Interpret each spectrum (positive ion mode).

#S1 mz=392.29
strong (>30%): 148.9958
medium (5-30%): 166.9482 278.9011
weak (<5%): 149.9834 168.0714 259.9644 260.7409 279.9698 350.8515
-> Likely siloxane background ion. This scan alone may not settle the call. Eluted at 0.8 min.

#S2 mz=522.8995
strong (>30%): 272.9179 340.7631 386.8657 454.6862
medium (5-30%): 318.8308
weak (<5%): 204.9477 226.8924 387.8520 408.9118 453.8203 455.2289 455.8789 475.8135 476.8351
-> Likely inorganic or metal-containing ion. Eluted at 1.3 min.

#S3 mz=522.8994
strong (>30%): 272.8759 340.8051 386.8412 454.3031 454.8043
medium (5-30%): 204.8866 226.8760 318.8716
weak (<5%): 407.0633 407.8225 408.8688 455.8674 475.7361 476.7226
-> Likely inorganic or metal-containing ion. Eluted at 1.3 min.

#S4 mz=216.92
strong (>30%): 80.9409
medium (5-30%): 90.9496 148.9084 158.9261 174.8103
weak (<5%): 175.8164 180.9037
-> Likely inorganic or metal-containing ion. Eluted at 1.5 min.

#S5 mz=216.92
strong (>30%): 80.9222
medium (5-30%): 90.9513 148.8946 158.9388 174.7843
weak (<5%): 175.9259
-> Likely inorganic or metal-containing ion. Eluted at 1.5 min.

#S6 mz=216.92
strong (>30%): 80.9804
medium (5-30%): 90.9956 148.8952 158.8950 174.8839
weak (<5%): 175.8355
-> Likely inorganic or metal-containing ion. Eluted at 1.5 min.

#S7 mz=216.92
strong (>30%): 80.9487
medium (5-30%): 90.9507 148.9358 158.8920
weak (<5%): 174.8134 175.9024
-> Likely inorganic or metal-containing ion. Eluted at 1.6 min.

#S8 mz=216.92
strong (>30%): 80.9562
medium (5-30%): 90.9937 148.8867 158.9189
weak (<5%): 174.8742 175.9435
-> Likely inorganic or metal-containing ion. This scan alone may not settle the call. Eluted at 1.6 min.

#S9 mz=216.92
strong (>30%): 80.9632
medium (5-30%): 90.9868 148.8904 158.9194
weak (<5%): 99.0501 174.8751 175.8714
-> Likely inorganic or metal-containing ion. This scan alone may not settle the call. Eluted at 1.6 min.

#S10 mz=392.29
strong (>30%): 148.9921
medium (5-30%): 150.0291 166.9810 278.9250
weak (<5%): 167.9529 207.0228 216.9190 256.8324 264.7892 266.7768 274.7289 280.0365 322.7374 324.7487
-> Likely siloxane background ion. This scan alone may not settle the call. Eluted at 1.6 min.

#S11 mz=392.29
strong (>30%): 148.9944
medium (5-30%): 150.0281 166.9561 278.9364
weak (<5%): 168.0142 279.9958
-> Likely siloxane background ion. This scan alone may not settle the call. Eluted at 1.7 min.

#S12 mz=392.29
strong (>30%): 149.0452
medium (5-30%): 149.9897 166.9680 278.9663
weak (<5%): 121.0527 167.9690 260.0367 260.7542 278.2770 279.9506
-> Likely siloxane background ion. Eluted at 1.7 min.

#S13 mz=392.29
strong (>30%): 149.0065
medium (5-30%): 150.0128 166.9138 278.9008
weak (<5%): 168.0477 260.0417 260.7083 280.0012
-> Likely siloxane background ion. This scan alone may not settle the call. Eluted at 1.7 min.

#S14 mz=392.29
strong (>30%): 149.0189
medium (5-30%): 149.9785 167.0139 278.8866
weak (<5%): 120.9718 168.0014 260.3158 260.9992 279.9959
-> Likely siloxane background ion. This scan alone may not settle the call. Eluted at 1.7 min.

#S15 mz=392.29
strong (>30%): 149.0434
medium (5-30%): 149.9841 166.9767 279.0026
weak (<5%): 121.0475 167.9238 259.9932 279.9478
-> Likely siloxane background ion. Eluted at 1.7 min.

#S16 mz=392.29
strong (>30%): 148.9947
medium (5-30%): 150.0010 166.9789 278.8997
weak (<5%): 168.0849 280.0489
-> Likely siloxane background ion. This scan alone may not settle the call. Eluted at 1.8 min.

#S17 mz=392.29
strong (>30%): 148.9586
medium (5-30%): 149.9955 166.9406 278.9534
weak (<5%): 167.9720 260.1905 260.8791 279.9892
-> Likely siloxane background ion. This scan alone may not settle the call. Eluted at 1.8 min.

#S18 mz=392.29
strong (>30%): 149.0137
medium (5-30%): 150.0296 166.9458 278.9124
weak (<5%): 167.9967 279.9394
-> Likely siloxane background ion. This scan alone may not settle the call. Eluted at 1.8 min.

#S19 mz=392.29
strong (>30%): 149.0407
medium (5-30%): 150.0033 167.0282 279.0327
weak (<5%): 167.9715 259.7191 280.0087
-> Likely siloxane background ion. This scan alone may not settle the call. Eluted at 1.8 min.

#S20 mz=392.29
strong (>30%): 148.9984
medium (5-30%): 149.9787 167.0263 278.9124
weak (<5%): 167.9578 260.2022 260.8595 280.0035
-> Likely siloxane background ion. This scan alone may not settle the call. Eluted at 1.9 min.

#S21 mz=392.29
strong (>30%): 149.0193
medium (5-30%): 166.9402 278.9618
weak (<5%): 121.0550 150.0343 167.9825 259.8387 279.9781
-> Likely siloxane background ion. This scan alone may not settle the call. Eluted at 1.9 min.

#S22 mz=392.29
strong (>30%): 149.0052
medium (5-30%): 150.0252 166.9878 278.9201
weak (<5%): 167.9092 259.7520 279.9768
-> Likely siloxane background ion. This scan alone may not settle the call. Eluted at 1.9 min.

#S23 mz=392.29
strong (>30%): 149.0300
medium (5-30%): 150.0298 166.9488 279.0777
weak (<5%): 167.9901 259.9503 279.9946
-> Likely siloxane background ion. This scan alone may not settle the call. Eluted at 1.9 min.

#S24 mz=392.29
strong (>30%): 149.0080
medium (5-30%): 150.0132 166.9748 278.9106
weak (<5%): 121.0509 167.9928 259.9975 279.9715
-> Likely siloxane background ion. This scan alone may not settle the call. Eluted at 1.9 min.

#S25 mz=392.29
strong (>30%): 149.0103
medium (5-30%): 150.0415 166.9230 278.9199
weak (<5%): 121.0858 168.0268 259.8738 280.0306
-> Likely siloxane background ion. This scan alone may not settle the call. Eluted at 2.0 min.

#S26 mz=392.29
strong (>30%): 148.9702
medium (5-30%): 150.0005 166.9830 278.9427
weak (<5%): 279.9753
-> Likely siloxane background ion. This scan alone may not settle the call. Eluted at 2.0 min.

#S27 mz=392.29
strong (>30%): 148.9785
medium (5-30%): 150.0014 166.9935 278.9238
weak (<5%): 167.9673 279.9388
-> Likely siloxane background ion. This scan alone may not settle the call. Eluted at 2.0 min.

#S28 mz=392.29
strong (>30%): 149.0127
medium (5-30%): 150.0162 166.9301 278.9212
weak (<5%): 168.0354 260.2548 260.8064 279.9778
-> Likely siloxane background ion. This scan alone may not settle the call. Eluted at 2.0 min.

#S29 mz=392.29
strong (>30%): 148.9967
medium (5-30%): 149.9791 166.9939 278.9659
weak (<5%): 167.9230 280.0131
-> Likely siloxane background ion. This scan alone may not settle the call. Eluted at 2.1 min.

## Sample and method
Source: Thalassiosira pseudonana
Mass spectrometer: Thermo Scientific LTQ FT Ultra
Preparation in this study: Extracts reconstituted in 90:10 water:acetonitrile; reverse-phase Synergi Fusion-RP column; LTQ FT Ultra, ESI positive, m/z 100-1000.
Extract: 90:10 water:acetonitrile
Method: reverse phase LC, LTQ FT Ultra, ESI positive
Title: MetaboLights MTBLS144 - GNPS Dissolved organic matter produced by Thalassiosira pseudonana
